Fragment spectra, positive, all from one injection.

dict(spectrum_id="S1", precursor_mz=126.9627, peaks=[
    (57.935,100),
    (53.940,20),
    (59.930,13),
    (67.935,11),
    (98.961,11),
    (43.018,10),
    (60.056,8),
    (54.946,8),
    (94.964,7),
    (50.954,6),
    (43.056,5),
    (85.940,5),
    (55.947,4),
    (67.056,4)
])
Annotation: Reads as inorganic or metal-containing ion. Estimated probability 0.80. It comes off at 19.0 min.

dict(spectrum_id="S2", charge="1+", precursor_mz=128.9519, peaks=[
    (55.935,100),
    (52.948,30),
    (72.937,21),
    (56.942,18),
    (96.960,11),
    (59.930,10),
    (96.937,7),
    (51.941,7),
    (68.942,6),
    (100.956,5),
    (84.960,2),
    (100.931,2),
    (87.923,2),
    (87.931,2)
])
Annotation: Reads as inorganic or metal-containing ion. Estimated probability 0.80. It comes off at 19.1 min.

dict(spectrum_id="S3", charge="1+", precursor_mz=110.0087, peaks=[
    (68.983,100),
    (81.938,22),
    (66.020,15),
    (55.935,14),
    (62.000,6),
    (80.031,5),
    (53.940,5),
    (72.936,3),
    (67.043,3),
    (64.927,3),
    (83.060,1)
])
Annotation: Reads as inorganic or metal-containing ion. Estimated probability 0.80. It comes off at 19.1 min.

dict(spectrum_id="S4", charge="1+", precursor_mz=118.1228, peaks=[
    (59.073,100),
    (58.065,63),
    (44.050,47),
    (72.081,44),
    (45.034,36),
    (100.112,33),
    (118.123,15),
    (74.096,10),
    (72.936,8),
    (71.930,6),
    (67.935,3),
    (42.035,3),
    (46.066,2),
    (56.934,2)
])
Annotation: Likely N,N-Diethylethanolamine, CCN(CC)CCO (C6H15NO, [M+H]+). Class: Organonitrogen compounds. Estimated probability 0.80. It comes off at 19.2 min.
Peak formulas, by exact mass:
- 44.050: C2H6N+ (C4H10O lost)
- 45.034: C2H5O+ (C4H11N lost)
- 58.065: C3H8N+ (C3H8O lost)
- 72.081: C4H10N+ (C2H6O lost)
- 74.096: C4H12N+ (C2H4O lost)
- 100.112: C6H14N+ (H2O lost)
- 118.123: precursor
Candidates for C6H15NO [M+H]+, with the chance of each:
- N,N-Diethylethanolamine, CCN(CC)CCO (0.80)
- other (0.20)

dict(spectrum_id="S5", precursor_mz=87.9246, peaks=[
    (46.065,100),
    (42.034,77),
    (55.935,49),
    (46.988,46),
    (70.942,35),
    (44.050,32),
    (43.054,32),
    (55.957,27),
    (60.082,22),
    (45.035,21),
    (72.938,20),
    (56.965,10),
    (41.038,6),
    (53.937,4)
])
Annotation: Reads as inorganic or metal-containing ion. This scan alone may not settle the call. Estimated probability 0.78. It comes off at 19.2 min.

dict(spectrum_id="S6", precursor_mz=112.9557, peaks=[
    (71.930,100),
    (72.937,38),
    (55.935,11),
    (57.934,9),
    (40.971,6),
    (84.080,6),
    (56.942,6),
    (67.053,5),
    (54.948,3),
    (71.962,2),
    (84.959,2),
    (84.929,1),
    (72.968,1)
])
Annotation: Reads as inorganic or metal-containing ion. Estimated probability 0.80. It comes off at 19.2 min.

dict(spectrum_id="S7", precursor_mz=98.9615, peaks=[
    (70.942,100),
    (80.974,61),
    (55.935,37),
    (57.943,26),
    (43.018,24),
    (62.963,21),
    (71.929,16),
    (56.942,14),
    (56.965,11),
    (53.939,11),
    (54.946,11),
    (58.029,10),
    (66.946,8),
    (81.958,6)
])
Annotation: Reads as inorganic or metal-containing ion. Estimated probability 0.80. It comes off at 19.2 min.

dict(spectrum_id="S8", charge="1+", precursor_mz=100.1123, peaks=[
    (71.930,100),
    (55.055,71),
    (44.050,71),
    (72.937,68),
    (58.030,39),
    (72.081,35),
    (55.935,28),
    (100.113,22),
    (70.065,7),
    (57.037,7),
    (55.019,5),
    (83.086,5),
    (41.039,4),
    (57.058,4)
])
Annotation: Ion C6H14N+, likely [M+H]+ of C6H13N; structure open. It comes off at 19.3 min.

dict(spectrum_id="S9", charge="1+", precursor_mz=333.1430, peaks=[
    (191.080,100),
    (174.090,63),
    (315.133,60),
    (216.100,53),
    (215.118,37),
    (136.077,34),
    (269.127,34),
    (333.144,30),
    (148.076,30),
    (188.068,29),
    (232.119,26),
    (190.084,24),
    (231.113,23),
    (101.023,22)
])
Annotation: Ion C17H21N2O5+, likely [M+H]+ of C17H20N2O5; structure open. Estimated probability 0.86. It comes off at 19.4 min.
Peak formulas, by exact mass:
- 101.023: C4H5O3+
- 136.077: C8H10NO+
- 148.076: C9H10NO+
- 174.090: C11H12NO+
- 191.080: C10H11N2O2+
- 215.118: C13H15N2O+
- 216.100: C13H14NO2+
- 231.113: C13H15N2O2+
- 269.127: C16H17N2O2+ (CH2O2 + H2O lost)
- 315.133: C17H19N2O4+ (H2O lost)
- 333.144: precursor

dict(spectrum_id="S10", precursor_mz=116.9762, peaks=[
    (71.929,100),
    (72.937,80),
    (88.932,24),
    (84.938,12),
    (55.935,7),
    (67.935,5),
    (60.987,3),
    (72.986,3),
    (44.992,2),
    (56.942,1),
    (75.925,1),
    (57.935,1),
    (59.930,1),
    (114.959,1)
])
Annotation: Reads as inorganic or metal-containing ion. Estimated probability 0.80. It comes off at 19.4 min.

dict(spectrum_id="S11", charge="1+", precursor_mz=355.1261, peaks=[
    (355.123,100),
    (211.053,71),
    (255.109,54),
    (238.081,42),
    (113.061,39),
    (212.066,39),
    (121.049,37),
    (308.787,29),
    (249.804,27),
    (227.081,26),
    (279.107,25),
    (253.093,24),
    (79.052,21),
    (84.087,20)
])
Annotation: Ion C17H20N2NaO5+, likely [M+Na]+ of C17H20N2O5; structure open. This ion alone may not settle the call. Estimated probability 0.79. It comes off at 19.4 min.
Peak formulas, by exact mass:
- 113.061: C6H9O2+
- 121.049: C4H9O4+
- 212.066: C11H11NNaO2+
- 253.093: C13H14N2NaO2+
- 255.109: C13H16N2NaO2+
- 355.123: precursor

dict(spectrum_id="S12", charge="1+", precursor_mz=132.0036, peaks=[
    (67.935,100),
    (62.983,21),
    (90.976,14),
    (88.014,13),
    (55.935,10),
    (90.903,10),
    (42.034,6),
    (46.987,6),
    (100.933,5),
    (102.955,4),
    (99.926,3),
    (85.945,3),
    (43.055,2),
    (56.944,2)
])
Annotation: Reads as inorganic or metal-containing ion. Estimated probability 0.80. It comes off at 19.5 min.

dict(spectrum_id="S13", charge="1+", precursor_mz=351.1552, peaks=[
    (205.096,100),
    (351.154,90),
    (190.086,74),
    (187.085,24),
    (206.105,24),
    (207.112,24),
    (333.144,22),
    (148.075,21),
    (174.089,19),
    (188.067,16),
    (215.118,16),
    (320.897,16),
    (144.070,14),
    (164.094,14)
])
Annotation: Mass differences fit H2O to 333.144, C6H10O4 to 205.096, C8H13NO5 to 148.075. No formula scored well. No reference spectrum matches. It comes off at 19.6 min.

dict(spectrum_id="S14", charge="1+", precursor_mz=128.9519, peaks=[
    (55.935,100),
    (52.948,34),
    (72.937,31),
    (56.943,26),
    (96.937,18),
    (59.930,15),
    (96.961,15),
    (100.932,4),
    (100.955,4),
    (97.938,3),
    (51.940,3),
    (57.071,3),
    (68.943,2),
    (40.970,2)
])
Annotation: Reads as inorganic or metal-containing ion. Estimated probability 0.80. It comes off at 19.6 min.

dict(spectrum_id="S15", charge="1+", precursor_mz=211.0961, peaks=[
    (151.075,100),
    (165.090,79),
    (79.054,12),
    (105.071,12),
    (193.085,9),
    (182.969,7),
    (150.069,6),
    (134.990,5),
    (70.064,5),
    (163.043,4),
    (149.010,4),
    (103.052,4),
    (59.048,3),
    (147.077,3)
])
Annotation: Ion C11H15O4+, likely [M+H]+ of C11H14O4; structure open. Class: Phenylpropanoic acids. This scan alone may not settle the call. Estimated probability 0.85. It comes off at 19.6 min.
Peak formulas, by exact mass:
- 79.054: C6H7+
- 151.075: C9H11O2+ (C2H4O2 lost)
- 165.090: C10H13O2+ (CH2O2 lost)
- 193.085: C11H13O3+ (H2O lost)
Candidates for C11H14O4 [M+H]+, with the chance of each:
- 3-(3,5-dimethoxyphenyl)propanoic acid, COc1cc(CCC(=O)O)cc(OC)c1 (0.31)
- other (0.69)

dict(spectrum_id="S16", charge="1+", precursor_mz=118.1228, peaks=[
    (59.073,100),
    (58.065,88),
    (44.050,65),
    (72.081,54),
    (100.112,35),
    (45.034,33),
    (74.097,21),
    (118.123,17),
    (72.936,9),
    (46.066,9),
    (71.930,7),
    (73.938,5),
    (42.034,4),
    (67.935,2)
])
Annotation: Likely N,N-Diethylethanolamine, CCN(CC)CCO (C6H15NO, [M+H]+). Estimated probability 0.80. It comes off at 19.7 min.
Peak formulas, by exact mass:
- 42.034: C2H4N+ (C4H12O lost)
- 44.050: C2H6N+ (C4H10O lost)
- 45.034: C2H5O+ (C4H11N lost)
- 46.066: C2H8N+ (C4H8O lost)
- 58.065: C3H8N+ (C3H8O lost)
- 72.081: C4H10N+ (C2H6O lost)
- 74.097: C4H12N+ (C2H4O lost)
- 100.112: C6H14N+ (H2O lost)
- 118.123: precursor
Candidates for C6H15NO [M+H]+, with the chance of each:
- N,N-Diethylethanolamine, CCN(CC)CCO (0.80)
- other (0.20)

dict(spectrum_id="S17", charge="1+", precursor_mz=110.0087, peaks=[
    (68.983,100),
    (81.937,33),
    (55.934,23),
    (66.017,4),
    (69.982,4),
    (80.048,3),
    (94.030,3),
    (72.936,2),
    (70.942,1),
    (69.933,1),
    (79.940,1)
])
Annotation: Reads as inorganic or metal-containing ion. Estimated probability 0.80. It comes off at 19.7 min.

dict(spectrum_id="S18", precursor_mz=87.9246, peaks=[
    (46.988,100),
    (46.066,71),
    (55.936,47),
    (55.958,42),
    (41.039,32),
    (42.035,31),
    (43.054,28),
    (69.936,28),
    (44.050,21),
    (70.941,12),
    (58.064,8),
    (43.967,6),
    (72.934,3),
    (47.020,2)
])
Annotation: Reads as inorganic or metal-containing ion. This scan alone may not settle the call. Estimated probability 0.78. It comes off at 19.8 min.

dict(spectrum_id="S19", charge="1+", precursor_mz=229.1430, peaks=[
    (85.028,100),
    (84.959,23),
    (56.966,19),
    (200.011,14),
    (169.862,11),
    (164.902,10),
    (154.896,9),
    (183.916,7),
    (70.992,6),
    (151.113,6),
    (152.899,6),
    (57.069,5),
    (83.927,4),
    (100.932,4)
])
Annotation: Tentative composition C12H21O4+. Estimated probability 0.56. It comes off at 19.8 min.
Peak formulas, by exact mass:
- 57.069: C4H9+
- 85.028: C4H5O2+
- 151.113: C10H15O+ (C2H6O3 lost)

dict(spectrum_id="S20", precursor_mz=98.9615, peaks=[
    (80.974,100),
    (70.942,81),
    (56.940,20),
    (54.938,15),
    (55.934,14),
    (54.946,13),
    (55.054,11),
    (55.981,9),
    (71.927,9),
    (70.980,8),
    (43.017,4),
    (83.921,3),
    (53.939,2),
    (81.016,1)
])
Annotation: Reads as inorganic or metal-containing ion. Estimated probability 0.80. It comes off at 19.9 min.

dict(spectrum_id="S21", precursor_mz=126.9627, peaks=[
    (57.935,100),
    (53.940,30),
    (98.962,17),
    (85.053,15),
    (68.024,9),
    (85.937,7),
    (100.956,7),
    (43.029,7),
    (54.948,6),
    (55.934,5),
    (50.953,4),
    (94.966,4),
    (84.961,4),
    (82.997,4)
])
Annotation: Reads as inorganic or metal-containing ion. Estimated probability 0.80. It comes off at 19.9 min.

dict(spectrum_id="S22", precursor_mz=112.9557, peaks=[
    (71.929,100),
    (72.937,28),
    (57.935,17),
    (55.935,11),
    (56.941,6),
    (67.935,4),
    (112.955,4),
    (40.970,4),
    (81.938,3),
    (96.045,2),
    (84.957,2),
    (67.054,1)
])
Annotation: Reads as inorganic or metal-containing ion. Estimated probability 0.80. It comes off at 19.9 min.

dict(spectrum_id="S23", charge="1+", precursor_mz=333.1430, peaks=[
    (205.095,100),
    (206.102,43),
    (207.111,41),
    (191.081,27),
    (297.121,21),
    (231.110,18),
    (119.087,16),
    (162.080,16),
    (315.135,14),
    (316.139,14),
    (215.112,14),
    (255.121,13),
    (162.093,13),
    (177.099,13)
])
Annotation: Mass differences fit 2 H2O to 297.121. Fragments with one fitting formula: 119.087 C9H11+. Tentative formulas, best first: C17H21N2O5+ (score 0.34, explains 75%). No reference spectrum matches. It comes off at 19.9 min.

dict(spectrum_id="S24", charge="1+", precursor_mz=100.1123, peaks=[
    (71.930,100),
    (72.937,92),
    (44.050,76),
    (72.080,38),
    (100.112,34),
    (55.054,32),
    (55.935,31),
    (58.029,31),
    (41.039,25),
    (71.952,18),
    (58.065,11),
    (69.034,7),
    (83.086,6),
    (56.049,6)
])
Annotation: Ion C6H14N+, likely [M+H]+ of C6H13N; structure open. It comes off at 19.9 min.

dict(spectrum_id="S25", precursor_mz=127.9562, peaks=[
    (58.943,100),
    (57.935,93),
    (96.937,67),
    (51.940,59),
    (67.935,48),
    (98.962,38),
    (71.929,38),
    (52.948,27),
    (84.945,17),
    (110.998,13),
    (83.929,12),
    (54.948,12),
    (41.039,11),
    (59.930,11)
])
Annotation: Reads as inorganic or metal-containing ion. Estimated probability 0.80. It comes off at 20.0 min.

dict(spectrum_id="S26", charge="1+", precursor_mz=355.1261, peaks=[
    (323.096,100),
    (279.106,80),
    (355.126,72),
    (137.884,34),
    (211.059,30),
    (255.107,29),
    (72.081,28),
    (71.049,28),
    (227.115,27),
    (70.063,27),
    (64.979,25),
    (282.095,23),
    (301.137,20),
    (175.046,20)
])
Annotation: Fragments with one fitting formula: 72.081 C4H10N+. No formula scored well. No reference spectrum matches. It comes off at 20.1 min.

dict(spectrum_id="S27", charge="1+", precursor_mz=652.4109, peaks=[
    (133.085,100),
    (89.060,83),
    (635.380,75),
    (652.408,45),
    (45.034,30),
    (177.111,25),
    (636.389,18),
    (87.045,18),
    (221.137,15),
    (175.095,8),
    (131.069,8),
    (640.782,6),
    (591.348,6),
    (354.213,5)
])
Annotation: Likely HO-PEG14-OH, OCCOCCOCCOCCOCCOCCOCCOCCOCCOCCOCCOCCOCCOCCO (C28H58O15, [M+NH4]+). Class: Organooxygen compounds. Estimated probability 0.83. It comes off at 20.1 min.
Peak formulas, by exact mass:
- 45.034: C2H5O+
- 87.045: C4H7O2+
- 89.060: C4H9O2+
- 131.069: C6H11O3+
- 133.085: C6H13O3+
- 175.095: C8H15O4+
- 177.111: C8H17O4+
- 221.137: C10H21O5+
- 354.213: C15H32NO8+
- 635.380: C28H59O15+ (NH3 lost)
- 652.408: precursor
Candidates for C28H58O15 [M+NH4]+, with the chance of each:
- HO-PEG14-OH, OCCOCCOCCOCCOCCOCCOCCOCCOCCOCCOCCOCCOCCOCCO (0.83)
- other (0.17)

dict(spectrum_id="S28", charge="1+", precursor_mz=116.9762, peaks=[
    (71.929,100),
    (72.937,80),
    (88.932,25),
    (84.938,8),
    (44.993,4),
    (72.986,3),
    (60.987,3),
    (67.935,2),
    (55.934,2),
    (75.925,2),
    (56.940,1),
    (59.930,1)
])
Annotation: Reads as inorganic or metal-containing ion. Estimated probability 0.80. It comes off at 20.2 min.

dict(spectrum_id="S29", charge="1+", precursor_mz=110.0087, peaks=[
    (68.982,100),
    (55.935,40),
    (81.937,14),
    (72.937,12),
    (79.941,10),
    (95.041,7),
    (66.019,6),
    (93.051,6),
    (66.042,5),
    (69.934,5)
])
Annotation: Reads as inorganic or metal-containing ion. Estimated probability 0.80. It comes off at 20.3 min.

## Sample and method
Species: Homo sapiens
MS platform: 6545 Q-TOF LC/MS
Title: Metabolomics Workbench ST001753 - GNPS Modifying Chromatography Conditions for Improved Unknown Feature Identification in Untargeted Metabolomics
Keywords: GNPS
Accession: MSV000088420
